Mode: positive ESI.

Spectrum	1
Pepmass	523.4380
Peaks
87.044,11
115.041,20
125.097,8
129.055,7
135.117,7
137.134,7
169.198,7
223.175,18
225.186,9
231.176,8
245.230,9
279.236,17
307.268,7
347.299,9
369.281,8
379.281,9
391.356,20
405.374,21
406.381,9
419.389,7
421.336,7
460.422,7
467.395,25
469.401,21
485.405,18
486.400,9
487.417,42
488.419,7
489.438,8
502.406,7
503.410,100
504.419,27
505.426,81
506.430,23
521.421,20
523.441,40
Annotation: Precursor loses H2O to 505.426, 2 H2O to 487.417. Fragments with one fitting formula: 137.134 C10H17+, 135.117 C10H15+, 87.044 C4H7O2+. RT = 5.6 min

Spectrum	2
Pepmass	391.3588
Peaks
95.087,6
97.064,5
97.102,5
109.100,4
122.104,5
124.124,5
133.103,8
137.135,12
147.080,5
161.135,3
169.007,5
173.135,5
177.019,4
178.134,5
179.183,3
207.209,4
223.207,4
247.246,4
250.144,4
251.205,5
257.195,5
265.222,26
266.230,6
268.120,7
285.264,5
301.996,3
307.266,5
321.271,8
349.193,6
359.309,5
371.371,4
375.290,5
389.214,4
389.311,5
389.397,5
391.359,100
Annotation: Fragments with one fitting formula: 97.102 C7H13+, 95.087 C7H11+. RT = 5.6 min

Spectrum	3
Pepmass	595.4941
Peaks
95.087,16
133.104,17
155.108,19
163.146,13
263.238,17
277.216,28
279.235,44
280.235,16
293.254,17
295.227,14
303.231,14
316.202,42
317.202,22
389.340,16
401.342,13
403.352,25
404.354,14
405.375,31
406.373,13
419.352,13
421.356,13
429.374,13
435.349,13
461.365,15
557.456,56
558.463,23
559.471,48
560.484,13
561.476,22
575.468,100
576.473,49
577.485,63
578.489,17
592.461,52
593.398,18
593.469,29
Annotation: Ion formula probably C36H67O6+. RT = 5.6 min.
Assigned peaks: 577.485: C36H65O5+ | 559.471: C36H63O4+ | 435.349: C27H47O4+ | 421.356: C23H49O6+ | 419.352: C27H47O3+ | 405.375: C27H49O2+ | 389.340: C26H45O2+ | 303.231: C20H31O2+ | 295.227: C18H31O3+ | 279.235: C18H31O2+ | 277.216: C18H29O2+ | 263.238: C18H31O+ | 155.108: C9H15O2+ | 95.087: C7H11+

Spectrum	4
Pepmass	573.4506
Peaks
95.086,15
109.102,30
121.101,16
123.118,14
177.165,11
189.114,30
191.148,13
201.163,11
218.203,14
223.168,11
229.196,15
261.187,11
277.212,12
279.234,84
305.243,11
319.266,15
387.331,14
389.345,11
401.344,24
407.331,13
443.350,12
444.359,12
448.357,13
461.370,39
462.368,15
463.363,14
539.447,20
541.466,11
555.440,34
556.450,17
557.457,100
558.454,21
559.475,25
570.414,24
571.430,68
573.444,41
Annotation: Ion formula probably C36H61O5+. A better scan would help confirm this. RT = 5.6 min.
Assigned peaks: 555.440: C36H59O4+ | 443.350: C29H47O3+ | 401.344: C27H45O2+ | 389.345: C26H45O2+ | 319.266: C21H35O2+ | 279.234: C18H31O2+ | 261.187: C17H25O2+ | 229.196: C17H25+ | 223.168: C14H23O2+ | 201.163: C15H21+ | 189.114: C9H17O4+ | 177.165: C13H21+ | 123.118: C9H15+ | 121.101: C9H13+ | 109.102: C8H13+ | 95.086: C7H11+

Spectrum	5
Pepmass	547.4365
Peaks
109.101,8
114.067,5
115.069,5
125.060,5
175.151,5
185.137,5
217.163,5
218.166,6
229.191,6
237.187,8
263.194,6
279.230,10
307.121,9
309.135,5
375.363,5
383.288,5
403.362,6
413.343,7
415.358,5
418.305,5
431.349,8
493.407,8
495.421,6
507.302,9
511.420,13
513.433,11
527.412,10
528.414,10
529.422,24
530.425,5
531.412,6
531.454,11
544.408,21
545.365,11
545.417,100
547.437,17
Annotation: Ion formula probably C34H59O5+. A better scan would help confirm this. RT = 5.6 min

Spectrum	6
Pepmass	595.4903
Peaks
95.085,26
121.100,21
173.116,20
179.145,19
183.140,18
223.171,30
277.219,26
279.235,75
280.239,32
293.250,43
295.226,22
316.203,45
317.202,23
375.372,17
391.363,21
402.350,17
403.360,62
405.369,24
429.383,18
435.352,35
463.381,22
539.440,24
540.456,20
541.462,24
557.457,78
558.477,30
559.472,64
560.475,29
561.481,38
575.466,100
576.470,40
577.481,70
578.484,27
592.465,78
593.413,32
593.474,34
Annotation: Ion formula probably C36H67O6+. RT = 5.6 min.
Assigned peaks: 577.481: C36H65O5+ | 559.472: C36H63O4+ | 541.462: C36H61O3+ | 463.381: C29H51O4+ | 405.369: C27H49O2+ | 403.360: C27H47O2+ | 295.226: C18H31O3+ | 293.250: C19H33O2+ | 279.235: C18H31O2+ | 277.219: C18H29O2+ | 223.171: C14H23O2+ | 179.145: C12H19O+ | 173.116: C9H17O3+ | 121.100: C9H13+ | 95.085: C7H11+

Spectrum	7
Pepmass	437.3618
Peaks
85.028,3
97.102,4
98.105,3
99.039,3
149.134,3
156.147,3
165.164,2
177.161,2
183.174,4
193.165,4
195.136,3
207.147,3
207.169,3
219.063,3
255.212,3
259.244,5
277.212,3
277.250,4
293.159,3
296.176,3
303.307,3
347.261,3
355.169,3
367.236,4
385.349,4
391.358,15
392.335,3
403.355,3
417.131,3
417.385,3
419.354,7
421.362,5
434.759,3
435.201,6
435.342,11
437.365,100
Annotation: Ion formula probably C27H49O4+. RT = 5.7 min

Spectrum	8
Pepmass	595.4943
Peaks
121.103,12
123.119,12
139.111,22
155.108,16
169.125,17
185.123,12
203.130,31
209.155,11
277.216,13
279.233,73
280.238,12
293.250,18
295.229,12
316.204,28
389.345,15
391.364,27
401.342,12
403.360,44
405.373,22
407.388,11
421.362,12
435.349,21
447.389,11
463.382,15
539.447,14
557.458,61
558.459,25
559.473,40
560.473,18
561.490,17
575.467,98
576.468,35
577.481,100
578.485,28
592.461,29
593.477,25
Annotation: Ion formula probably C36H67O6+. A better scan would help confirm this. RT = 5.7 min.
Assigned peaks: 577.481: C36H65O5+ | 559.473: C36H63O4+ | 463.382: C29H51O4+ | 435.349: C27H47O4+ | 407.388: C27H51O2+ | 405.373: C27H49O2+ | 403.360: C27H47O2+ | 389.345: C26H45O2+ | 295.229: C18H31O3+ | 293.250: C19H33O2+ | 279.233: C18H31O2+ | 277.216: C18H29O2+ | 209.155: C13H21O2+ | 203.130: C10H19O4+ | 155.108: C9H15O2+ | 139.111: C9H15O+ | 123.119: C9H15+ | 121.103: C9H13+

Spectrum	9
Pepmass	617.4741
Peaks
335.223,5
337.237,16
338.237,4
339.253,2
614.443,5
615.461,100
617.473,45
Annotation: Ion C36H66NaO6+, likely [M+Na]+ of C36H66O6; structure open. RT = 5.7 min

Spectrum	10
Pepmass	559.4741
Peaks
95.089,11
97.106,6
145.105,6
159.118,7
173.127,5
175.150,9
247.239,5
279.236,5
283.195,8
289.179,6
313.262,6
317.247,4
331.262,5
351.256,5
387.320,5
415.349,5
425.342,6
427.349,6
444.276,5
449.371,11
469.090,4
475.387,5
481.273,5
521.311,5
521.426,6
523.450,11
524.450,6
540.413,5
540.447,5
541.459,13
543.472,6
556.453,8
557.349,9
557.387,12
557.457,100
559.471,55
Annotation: Ion formula probably C36H63O4+. RT = 5.7 min

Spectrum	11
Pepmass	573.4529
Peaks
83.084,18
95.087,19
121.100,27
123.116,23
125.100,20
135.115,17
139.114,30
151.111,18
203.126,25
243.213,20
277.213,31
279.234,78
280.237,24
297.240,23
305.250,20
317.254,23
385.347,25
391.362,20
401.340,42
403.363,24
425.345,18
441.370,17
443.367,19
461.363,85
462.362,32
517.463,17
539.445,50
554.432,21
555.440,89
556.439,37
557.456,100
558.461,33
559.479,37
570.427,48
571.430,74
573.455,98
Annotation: Ion formula probably C36H61O5+. A better scan would help confirm this. RT = 5.7 min.
Assigned peaks: 573.455: C36H61O5+ precursor | 555.440: C36H59O4+ | 517.463: C34H61O3+ | 461.363: C29H49O4+ | 443.367: C33H47+ | 441.370: C30H49O2+ | 425.345: C29H45O2+ | 401.340: C27H45O2+ | 385.347: C27H45O+ | 305.250: C20H33O2+ | 297.240: C18H33O3+ | 279.234: C18H31O2+ | 243.213: C18H27+ | 203.126: C10H19O4+ | 151.111: C10H15O+ | 123.116: C9H15+ | 121.100: C9H13+ | 95.087: C7H11+ | 83.084: C6H11+

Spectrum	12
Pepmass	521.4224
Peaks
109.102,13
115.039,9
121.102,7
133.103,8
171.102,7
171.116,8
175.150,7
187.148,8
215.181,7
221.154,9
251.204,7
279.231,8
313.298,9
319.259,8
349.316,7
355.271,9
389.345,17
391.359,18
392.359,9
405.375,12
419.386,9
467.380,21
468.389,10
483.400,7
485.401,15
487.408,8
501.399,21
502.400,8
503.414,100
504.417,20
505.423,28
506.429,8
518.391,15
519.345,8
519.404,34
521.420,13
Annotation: Precursor loses H2O to 503.414, 2 H2O to 485.401. Fragments with one fitting formula: 121.102 C9H13+, 109.102 C8H13+. RT = 5.7 min

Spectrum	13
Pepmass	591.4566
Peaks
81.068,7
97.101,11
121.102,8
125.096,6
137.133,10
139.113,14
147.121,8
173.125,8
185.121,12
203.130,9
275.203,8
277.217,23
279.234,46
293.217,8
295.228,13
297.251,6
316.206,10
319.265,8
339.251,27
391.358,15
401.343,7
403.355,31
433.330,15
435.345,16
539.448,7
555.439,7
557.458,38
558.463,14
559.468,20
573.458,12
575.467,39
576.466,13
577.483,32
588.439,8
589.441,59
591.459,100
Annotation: Ion formula probably C36H63O6+. Another ion of the same compound would help confirm this. RT = 5.7 min.
Assigned peaks: 591.459: C36H63O6+ precursor | 573.458: C36H61O5+ | 555.439: C36H59O4+ | 435.345: C27H47O4+ | 433.330: C27H45O4+ | 403.355: C27H47O2+ | 401.343: C27H45O2+ | 391.358: C26H47O2+ | 339.251: C20H35O4+ | 319.265: C21H35O2+ | 295.228: C18H31O3+ | 279.234: C18H31O2+ | 277.217: C18H29O2+ | 275.203: C18H27O2+ | 203.130: C10H19O4+ | 139.113: C9H15O+ | 137.133: C10H17+ | 125.096: C8H13O+ | 121.102: C9H13+ | 97.101: C7H13+ | 81.068: C6H9+

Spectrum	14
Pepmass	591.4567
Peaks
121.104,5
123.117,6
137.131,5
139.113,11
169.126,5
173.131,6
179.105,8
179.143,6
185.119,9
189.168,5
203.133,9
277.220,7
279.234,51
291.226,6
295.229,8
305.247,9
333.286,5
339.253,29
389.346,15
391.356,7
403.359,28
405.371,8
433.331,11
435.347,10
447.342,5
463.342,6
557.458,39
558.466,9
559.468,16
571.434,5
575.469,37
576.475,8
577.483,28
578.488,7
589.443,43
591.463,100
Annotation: Unassigned. RT = 5.7 min

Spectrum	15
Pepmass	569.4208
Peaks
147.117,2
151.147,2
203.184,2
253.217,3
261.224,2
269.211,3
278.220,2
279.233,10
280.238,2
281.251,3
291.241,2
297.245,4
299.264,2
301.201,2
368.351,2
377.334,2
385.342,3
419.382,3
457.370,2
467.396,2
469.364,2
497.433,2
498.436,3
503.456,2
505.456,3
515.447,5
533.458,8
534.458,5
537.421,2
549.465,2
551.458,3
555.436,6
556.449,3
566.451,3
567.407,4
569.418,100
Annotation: Ion formula probably C34H58NaO5+. Another ion of the same compound would help confirm this. RT = 5.7 min

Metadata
Organism or sample type: Homo sapiens
Mass spectrometer: maXis
Preparation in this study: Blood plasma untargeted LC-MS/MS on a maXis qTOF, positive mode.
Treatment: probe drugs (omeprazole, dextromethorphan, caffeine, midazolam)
Method: LC-MS/MS positive mode maXis
Material: blood plasma
Time: 000 min after dosing
Clinical group: before antibiotics
Study: INN - Drug Metabolism Blood
MassIVE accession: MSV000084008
